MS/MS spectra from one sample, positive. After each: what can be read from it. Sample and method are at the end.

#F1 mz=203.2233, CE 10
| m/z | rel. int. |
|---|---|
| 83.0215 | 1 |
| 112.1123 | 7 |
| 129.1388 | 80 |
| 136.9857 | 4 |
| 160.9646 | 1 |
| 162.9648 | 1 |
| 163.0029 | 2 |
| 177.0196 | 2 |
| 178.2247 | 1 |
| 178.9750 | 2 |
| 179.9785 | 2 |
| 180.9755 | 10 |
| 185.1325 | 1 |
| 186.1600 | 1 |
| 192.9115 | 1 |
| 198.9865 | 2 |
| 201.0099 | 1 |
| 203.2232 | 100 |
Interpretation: Low-mass fragments fit 129.1388 C7H17N2+. No formula scored well. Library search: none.

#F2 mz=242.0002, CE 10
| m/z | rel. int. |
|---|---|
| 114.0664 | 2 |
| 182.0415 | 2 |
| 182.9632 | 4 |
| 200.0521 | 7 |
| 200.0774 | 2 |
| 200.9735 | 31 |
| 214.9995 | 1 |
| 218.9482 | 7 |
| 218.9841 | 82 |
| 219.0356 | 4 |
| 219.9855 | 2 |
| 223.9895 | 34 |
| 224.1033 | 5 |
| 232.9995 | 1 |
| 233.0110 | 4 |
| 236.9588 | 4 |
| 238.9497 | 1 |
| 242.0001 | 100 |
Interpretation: Likely inorganic or metal-containing ion.

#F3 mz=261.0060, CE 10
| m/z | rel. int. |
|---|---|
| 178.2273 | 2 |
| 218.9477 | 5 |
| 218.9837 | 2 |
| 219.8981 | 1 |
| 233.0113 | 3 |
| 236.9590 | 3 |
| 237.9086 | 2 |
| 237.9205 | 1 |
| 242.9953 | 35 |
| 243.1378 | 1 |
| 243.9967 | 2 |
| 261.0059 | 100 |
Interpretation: Likely metal adduct ion. A better scan would help confirm this.

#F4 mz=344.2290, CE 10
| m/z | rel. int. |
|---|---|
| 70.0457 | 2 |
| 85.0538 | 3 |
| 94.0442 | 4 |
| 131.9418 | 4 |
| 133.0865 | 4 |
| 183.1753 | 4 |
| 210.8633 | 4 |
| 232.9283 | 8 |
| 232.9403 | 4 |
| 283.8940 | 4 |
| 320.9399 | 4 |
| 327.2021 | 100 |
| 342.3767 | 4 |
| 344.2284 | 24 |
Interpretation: Best ion formula, uncertain: C14H34NO8+. This ion alone may not settle the call.
Fragment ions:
- m/z 133.0865 C6H13O3+
- m/z 327.2021 C14H31O8+ loss of NH3
- m/z 344.2284 C14H34NO8+ (precursor)

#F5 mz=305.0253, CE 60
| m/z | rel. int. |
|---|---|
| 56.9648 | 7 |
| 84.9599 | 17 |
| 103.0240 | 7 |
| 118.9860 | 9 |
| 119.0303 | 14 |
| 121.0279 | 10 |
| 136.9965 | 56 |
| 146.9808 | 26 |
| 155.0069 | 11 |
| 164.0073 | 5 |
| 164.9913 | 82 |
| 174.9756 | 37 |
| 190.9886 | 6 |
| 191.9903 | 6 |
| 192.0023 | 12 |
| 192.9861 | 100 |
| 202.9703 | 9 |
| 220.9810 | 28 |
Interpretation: Likely inorganic or metal-containing ion. A better scan would help confirm this.

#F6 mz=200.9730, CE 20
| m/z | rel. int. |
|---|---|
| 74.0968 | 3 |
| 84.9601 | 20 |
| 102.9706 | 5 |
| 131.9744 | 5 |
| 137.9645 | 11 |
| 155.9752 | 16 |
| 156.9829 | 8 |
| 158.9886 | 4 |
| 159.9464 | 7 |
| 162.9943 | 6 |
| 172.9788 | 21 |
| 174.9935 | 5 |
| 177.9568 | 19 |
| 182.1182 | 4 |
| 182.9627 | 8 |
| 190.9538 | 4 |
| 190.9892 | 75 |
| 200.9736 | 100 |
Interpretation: Likely inorganic or metal-containing ion. A better scan would help confirm this.

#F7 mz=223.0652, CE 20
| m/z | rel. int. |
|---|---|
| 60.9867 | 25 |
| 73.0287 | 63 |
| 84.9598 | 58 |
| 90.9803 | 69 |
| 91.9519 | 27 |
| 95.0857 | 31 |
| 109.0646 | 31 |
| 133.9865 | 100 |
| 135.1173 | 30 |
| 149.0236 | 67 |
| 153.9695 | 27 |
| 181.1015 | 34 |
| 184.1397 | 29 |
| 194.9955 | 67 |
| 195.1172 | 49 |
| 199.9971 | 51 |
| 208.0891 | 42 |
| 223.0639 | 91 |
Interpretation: Low-mass fragments fit 95.0857 C7H11+, 73.0287 C3H5O2+. No formula scored well. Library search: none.

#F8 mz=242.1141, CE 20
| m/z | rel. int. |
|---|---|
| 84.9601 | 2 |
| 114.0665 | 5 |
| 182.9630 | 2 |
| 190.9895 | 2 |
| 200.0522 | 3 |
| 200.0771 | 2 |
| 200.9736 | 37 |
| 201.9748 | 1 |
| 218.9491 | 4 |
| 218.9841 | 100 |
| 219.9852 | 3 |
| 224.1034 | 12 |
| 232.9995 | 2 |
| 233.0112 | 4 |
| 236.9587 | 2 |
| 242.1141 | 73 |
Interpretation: Losses from the precursor: H2O to 224.1034. Low-mass fragments fit 114.0665 C4H8N3O+. No formula scored well. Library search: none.

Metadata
Species named by the depositors: Homo sapiens
Title: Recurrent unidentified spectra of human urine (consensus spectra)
